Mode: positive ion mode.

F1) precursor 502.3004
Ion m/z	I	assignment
81.0704	5	C6H9+
85.0289	68	C4H5O2+
111.0442	12	C6H7O2+
135.1167	5	C10H15+
137.0596	69	C8H9O2+
141.0544	36	C7H9O3+
147.1166	5	C11H15+
149.0959	4
161.0959	6	C11H13O+
175.1117	4	C12H15O+
203.1791	10	C15H23+
213.1634	4	C16H21+
231.1740	17	C16H23O+
249.1846	16	C16H25O2+
277.1794	100	C17H25O3+
295.1900	55	C17H27O4+
435.2373	82	C24H35O7+ loss of CH9NO2
467.2634	4
Interpretation: C25H44NO9+; most likely C25H40O9 as [M+NH4]+. No structure assigned. Confidence 0.73. RT = 9.7 min

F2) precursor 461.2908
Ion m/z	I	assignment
81.0704	34	C6H9+
85.0289	95	C4H5O2+
91.0546	26	C7H7+
93.0703	28	C7H9+
95.0859	28	C7H11+
117.0700	29	C9H9+
119.0856	31	C9H11+
121.1013	26
131.0855	53	C10H11+
133.1012	31
145.1010	43	C11H13+
159.1167	36	C12H15+
173.1324	36	C13H17+
187.1479	42	C14H19+
201.1636	71	C15H21+
267.2104	80	C20H27+
285.2209	100	C20H29O+
461.2884	27	C27H41O6+ precursor
Interpretation: Tentative composition C27H41O6+. RT = 10.7 min

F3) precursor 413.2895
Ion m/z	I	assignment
81.0704	9	C6H9+
83.0860	7	C6H11+
85.0289	100	C4H5O2+
87.0446	9	C4H7O2+
93.0703	4
95.0860	8	C7H11+
97.1017	5	C7H13+
103.0393	8	C4H7O3+
107.0858	3
109.1014	4
121.1013	7
123.1167	3
135.1169	6	C10H15+
141.0546	35	C7H9O3+
219.2104	4
237.2210	4
311.2578	38	C19H35O3+
395.2791	16	C23H39O5+ loss of H2O
Interpretation: Tentative composition C23H41O6+. RT = 10.9 min

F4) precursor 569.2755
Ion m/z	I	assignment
423.2174	4
436.2253	2
437.2343	3	C28H29N4O+
449.1968	22	C28H25N4O2+
463.2123	26	C29H27N4O2+
464.2200	6	C26H30N3O5+
465.2279	4	C29H29N4O2+
467.2063	2
475.2094	2
482.2311	4	C29H30N4O3+•
519.2393	5	C32H31N4O3+ loss of CH6O2
521.2182	2	C31H29N4O4+ loss of C2H8O
525.2861	2	C32H37N4O3+ loss of CO2
536.2416	13	C32H32N4O4+•
538.2568	4	C32H34N4O4+•
551.2651	12	C33H35N4O4+ loss of H2O
554.2521	5	C32H34N4O5+•
569.2756	100	C33H37N4O5+ precursor
Interpretation: C33H37N4O5+; most likely C33H36N4O5 as [M+H]+. No structure assigned. Confidence 0.75. RT = 10.7 min

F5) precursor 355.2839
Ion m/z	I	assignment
81.0704	100	C6H9+
83.0861	29	C6H11+
93.0703	27	C7H9+
95.0859	96	C7H11+
97.1015	23	C7H13+
107.0858	24	C8H11+
109.1014	61	C8H13+
121.1013	39
123.1169	35	C9H15+
133.1012	28
135.1168	23	C10H15+
147.1167	25	C11H15+
149.1324	22	C11H17+
161.1323	30	C12H17+
175.1480	22	C13H19+
245.2261	66	C18H29+
263.2366	59	C18H31O+ loss of C3H8O3
337.2733	42	C21H37O3+ loss of H2O
Interpretation: C21H39O4+; most likely C21H38O4 as [M+H]+. No structure assigned. Confidence 0.95. RT = 10.2 min

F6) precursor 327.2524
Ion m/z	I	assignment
79.0548	20	C6H7+
81.0704	87	C6H9+
93.0703	27	C7H9+
95.0859	100	C7H11+
107.0858	21	C8H11+
109.1014	52	C8H13+
119.0856	24	C9H11+
121.1013	40
123.1169	27	C9H15+
133.1012	37
135.1167	42	C10H15+
137.0596	27	C8H9O2+
137.1324	22	C10H17+
147.1167	28	C11H15+
161.1323	30	C12H17+
217.1949	77	C16H25+
235.2054	45	C16H27O+ loss of C3H8O3
309.2422	23	C19H33O3+ loss of H2O
Interpretation: Tentatively the lipid MG 16:2 (C19H34O4, [M+H]+). Confidence 0.68. RT = 9.8 min

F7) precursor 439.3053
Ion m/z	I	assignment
81.0704	18	C6H9+
83.0861	6	C6H11+
85.0289	100	C4H5O2+
87.0446	9	C4H7O2+
93.0703	5	C7H9+
95.0860	18	C7H11+
97.1016	4	C7H13+
103.0393	9	C4H7O3+
109.1015	10	C8H13+
121.1013	5
123.1170	5	C9H15+
133.1012	5
141.0546	32	C7H9O3+
161.1322	5	C12H17+
245.2262	7	C18H29+
263.2366	7	C18H31O+
337.2734	23	C21H37O3+
421.2946	12	C25H41O5+ loss of H2O
Interpretation: Tentative composition C25H43O6+. RT = 10.9 min

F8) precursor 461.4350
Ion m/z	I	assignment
81.0704	56	C6H9+
85.0289	100	C4H5O2+
91.0547	28	C7H7+
93.0703	32	C7H9+
95.0859	55	C7H11+
109.1014	34	C8H13+
119.0857	32	C9H11+
121.1013	35
131.0855	48	C10H11+
133.1012	31
135.1167	28	C10H15+
145.1011	40	C11H13+
159.1167	34	C12H15+
173.1324	32	C13H17+
187.1480	39	C14H19+
201.1636	61	C15H21+
267.2104	75
285.2210	95
Interpretation: Ion formula C31H57O2+; adduct and structure open. This scan alone may not settle the call. Confidence 0.96. RT = 10.6 min

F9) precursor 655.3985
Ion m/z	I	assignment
107.0857	21	C8H11+
109.0287	67	C6H5O2+
145.1011	50	C11H13+
147.0804	31	C10H11O+
149.0960	36	C10H13O+
151.0754	22	C9H11O2+
157.1013	32	C12H13+
161.0961	24	C11H13O+
171.1168	59	C13H15+
173.0961	100	C12H13O+
175.0753	45	C11H11O2+
185.1324	24	C14H17+
189.1273	46	C13H17O+
213.1273	62	C15H17O+
231.1377	43	C15H19O2+
421.2734	49	C28H37O3+
563.3364	48	C35H47O6+ loss of C7H8
655.3977	38	C42H55O6+ precursor
Interpretation: Tentative composition C42H55O6+. Confidence 0.50. RT = 10.4 min

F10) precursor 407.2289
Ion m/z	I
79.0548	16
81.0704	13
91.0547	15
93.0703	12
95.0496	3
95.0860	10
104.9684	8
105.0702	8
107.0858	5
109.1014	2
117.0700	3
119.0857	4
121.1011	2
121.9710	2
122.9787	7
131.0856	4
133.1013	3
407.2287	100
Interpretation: Fragments with one fitting formula: 131.0856 C10H11+, 119.0857 C9H11+, 117.0700 C9H9+, 109.1014 C8H13+, 107.0858 C8H11+, 105.0702 C8H9+, 95.0860 C7H11+, 95.0496 C6H7O+, 93.0703 C7H9+, 91.0547 C7H7+, 81.0704 C6H9+, 79.0548 C6H7+. No formula scored well. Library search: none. RT = 10.4 min

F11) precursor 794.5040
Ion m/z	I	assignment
79.0548	15	C6H7+
81.0705	16	C6H9+
91.0547	22	C7H7+
93.0703	22	C7H9+
105.0702	33	C8H9+
107.0859	14	C8H11+
119.0857	29	C9H11+
131.0855	17	C10H11+
133.1014	14
145.1011	24	C11H13+
147.1168	100	C11H15+
159.1166	15	C12H15+
171.1167	18	C13H15+
227.1789	13	C17H23+
237.1634	18	C18H21+
255.1741	25	C18H23O+
273.1845	29	C18H25O2+
347.2217	60	C21H31O4+
Interpretation: Tentative composition C43H72NO12+. Confidence 0.78. RT = 10.7 min

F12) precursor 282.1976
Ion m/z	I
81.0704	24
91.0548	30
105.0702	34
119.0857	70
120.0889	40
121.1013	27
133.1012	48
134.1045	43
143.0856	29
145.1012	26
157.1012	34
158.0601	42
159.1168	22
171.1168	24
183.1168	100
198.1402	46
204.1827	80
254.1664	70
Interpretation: Precursor loses C2H4 to 254.1664. Fragments with one fitting formula: 171.1168 C13H15+, 159.1168 C12H15+, 157.1012 C12H13+, 145.1012 C11H13+, 143.0856 C11H11+, 119.0857 C9H11+, 105.0702 C8H9+, 91.0548 C7H7+, 81.0704 C6H9+. No formula scored well. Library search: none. RT = 10.6 min

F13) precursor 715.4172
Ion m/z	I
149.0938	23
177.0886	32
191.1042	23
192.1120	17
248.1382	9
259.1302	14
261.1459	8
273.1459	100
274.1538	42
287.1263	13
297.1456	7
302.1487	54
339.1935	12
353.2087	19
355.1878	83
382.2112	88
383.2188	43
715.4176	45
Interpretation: Tentative formulas, best first: C42H60NaO8+ (score 0.19, explains 97%). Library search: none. RT = 9.9 min

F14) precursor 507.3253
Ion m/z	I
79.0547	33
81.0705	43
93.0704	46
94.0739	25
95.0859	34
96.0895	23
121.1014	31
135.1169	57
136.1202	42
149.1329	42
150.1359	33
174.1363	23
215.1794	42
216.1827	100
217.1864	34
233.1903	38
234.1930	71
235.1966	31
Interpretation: Fragments with one fitting formula: 149.1329 C11H17+, 135.1169 C10H15+, 95.0859 C7H11+, 93.0704 C7H9+, 81.0705 C6H9+, 79.0547 C6H7+. No formula scored well. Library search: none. RT = 9.4 min

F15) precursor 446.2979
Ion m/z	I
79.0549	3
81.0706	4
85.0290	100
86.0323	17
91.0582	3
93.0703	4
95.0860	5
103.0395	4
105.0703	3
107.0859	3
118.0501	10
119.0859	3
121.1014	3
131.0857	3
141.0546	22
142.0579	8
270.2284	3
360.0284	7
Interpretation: Fragments with one fitting formula: 141.0546 C7H9O3+, 118.0501 C4H8NO3+, 85.0290 C4H5O2+. No formula scored well. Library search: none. RT = 10.9 min

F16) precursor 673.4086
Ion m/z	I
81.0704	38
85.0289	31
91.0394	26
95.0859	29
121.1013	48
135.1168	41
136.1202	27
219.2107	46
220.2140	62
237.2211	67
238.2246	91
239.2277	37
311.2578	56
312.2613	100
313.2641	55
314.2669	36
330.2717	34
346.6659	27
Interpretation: Fragments with one fitting formula: 135.1168 C10H15+, 95.0859 C7H11+, 91.0394 C3H7O3+, 85.0289 C4H5O2+, 81.0704 C6H9+. No formula scored well. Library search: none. RT = 9.5 min

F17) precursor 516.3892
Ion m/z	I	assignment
86.0970	4
104.1073	99	C5H14NO+
118.0865	18	C5H12NO2+
132.1019	20	C6H14NO2+
252.1440	81	C10H22NO6+
454.3898	5	C27H52NO4+ loss of CH2O3
498.3789	27	C28H52NO6+ loss of H2O
516.3901	100	C28H54NO7+ precursor
Interpretation: Likely LDGCC 18:1, CCCCCCCCC=CCCCCCCCC(=O)OCC(O)COC(OCC[N+](C)(C)C)C(=O)[O-] or a close isomer (C28H53NO7, [M+H]+). Confidence 0.78. RT = 10.5 min.
Possible structures for C28H53NO7 [M+H]+ (probability): LDGCC 18:1, CCCCCCCCC=CCCCCCCCC(=O)OCC(O)COC(OCC[N+](C)(C)C)C(=O)[O-], p=41%; not listed, p=59%

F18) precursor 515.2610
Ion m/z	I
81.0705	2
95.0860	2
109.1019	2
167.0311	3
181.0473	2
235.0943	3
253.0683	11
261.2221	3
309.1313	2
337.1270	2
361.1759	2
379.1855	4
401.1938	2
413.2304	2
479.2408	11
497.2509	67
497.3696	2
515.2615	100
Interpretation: Precursor loses H2O to 497.2509, 2 H2O to 479.2408. No formula scored well. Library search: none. RT = 9.4 min

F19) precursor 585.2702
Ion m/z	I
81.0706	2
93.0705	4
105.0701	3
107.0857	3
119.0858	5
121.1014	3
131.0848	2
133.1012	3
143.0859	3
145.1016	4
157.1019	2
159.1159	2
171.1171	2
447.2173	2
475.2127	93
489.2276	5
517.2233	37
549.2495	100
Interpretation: Precursor loses 2 H2O to 549.2495. Tentative formulas, best first: C32H41O10+ (score 0.62, explains 89%); C33H37N4O6+ (score 0.22, explains 89%). Assuming C32H41O10+: main product ions: 549.2495 C32H37O8+, 517.2233 C31H33O7+, 489.2276 C30H33O6+, 475.2127 C29H31O6+, 145.1016 C11H13+, 119.0858 C9H11+. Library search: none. RT = 11.0 min

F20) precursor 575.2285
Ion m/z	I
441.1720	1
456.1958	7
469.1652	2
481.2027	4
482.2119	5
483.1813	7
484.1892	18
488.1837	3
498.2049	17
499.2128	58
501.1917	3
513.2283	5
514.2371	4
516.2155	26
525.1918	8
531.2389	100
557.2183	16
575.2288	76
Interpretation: Precursor loses H2O to 557.2183, CO2 to 531.2389. Tentative formulas, best first: C34H31N4O5+ (score 0.38, explains 100%). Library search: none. RT = 10.6 min

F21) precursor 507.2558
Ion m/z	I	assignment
81.0704	29	C6H9+
82.0737	8
95.0859	31	C7H11+
96.0892	12
109.1014	14	C8H13+
121.1012	13
123.1169	10	C9H15+
133.1012	12
135.1167	13	C10H15+
137.1323	9	C10H17+
161.1323	9	C12H17+
162.1357	8
217.1948	31	C16H25+
218.1982	48
235.2053	25	C16H27O+
236.2087	41
310.2454	24
507.2560	100	C25H40NaO9+ precursor
Interpretation: Tentative composition C25H40NaO9+. This ion alone may not settle the call. Confidence 0.53. RT = 9.7 min

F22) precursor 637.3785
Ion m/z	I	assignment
81.0341	10	C5H5O+
81.0705	10	C6H9+
83.0861	8	C6H11+
85.0289	46	C4H5O2+
85.1017	8	C6H13+
91.0394	23	C3H7O3+
95.0860	15	C7H11+
97.0288	42	C5H5O2+
99.0444	8	C5H7O2+
103.0393	6	C4H7O3+
109.0287	9	C6H5O2+
109.1014	9	C8H13+
127.0391	23	C6H7O3+
145.0495	12	C6H9O4+
183.0651	8	C9H11O4+
239.2367	12	C16H31O+
313.2734	100	C19H37O3+
457.3155	9	C25H45O7+
Interpretation: Tentative composition C31H57O13+. RT = 9.9 min

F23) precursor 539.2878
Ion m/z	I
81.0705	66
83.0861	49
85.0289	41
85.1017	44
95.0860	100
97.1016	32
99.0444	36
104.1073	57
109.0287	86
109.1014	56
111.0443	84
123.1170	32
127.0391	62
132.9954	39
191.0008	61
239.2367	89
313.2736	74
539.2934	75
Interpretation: Fragments with one fitting formula: 127.0391 C6H7O3+, 123.1170 C9H15+, 111.0443 C6H7O2+, 109.1014 C8H13+, 109.0287 C6H5O2+, 104.1073 C5H14NO+, 99.0444 C5H7O2+, 97.1016 C7H13+, 95.0860 C7H11+, 85.1017 C6H13+, 85.0289 C4H5O2+, 83.0861 C6H11+, 81.0705 C6H9+. No formula scored well. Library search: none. RT = 10.0 min

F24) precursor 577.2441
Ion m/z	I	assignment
95.0859	3
313.2722	4
314.2772	11
458.2109	6
483.2178	3
484.2269	4
485.1966	5	C31H25N4O2+ loss of C3H8O3
486.2049	14	C31H26N4O2+•
500.2208	13	C32H28N4O2+•
501.2288	46	C32H29N4O2+ loss of C2H4O3
503.2077	3
515.2441	5	C33H31N4O2+ loss of CH2O3
516.2550	4
518.2311	22	C32H30N4O3+•
527.2083	7	C33H27N4O3+ loss of CH6O2
533.2548	93	C33H33N4O3+ loss of CO2
559.2337	13	C34H31N4O4+ loss of H2O
577.2444	100	C34H33N4O5+ precursor
Interpretation: Tentative composition C34H33N4O5+. Confidence 0.53. RT = 10.2 min

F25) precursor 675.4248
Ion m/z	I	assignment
93.0704	6	C7H9+
105.0702	9	C8H9+
107.0858	6	C8H11+
109.1015	100	C8H13+
119.0857	11	C9H11+
121.1013	13
133.1013	6
135.0805	11	C9H11O+
143.0855	5	C11H11+
145.1012	9	C11H13+
147.0804	9	C10H11O+
149.0961	49	C10H13O+
157.1011	6	C12H13+
161.0960	7	C11H13O+
169.1011	6	C13H13+
197.1325	9	C15H17+
215.1429	7	C15H19O+
225.1274	6	C16H17O+
Interpretation: Tentatively CC(=O)OC1CC(C)(C)C(=C=CC(=CC=CC(C)=CC=CC=C(C)C=CC=C(C)C(=O)CC23OC2(C)CC(O)CC3(C)C)CO)C(C)(O)C1 or a related isomer (C42H58O7, [M+H]+). Confidence 0.52. RT = 10.4 min.
Possible structures for C42H58O7 [M+H]+ (probability): CC(=O)OC1CC(C)(C)C(=C=CC(=CC=CC(C)=CC=CC=C(C)C=CC=C(C)C(=O)CC23OC2(C)CC(O)CC3(C)C)CO)C(C)(O)C1, p=26%; CC(=O)OC1CC(C)(C)C(=C2OC2C(C)=CC=CC(C)=CC=CC=C(C)C=CC=C(C)C(=O)CC23OC2(C)CC(O)CC3(C)C)C(C)(O)C1, p=4%; not listed, p=70%

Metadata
Source given for the study: environmental samples
MS platform: Q Exactive
Study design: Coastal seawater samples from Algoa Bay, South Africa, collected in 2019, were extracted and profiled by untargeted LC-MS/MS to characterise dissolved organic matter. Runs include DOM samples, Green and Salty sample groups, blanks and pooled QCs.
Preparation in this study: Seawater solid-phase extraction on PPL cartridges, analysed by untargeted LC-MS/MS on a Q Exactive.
Material: coastal sea water DOM
Extract: PPL solid-phase extraction
Title: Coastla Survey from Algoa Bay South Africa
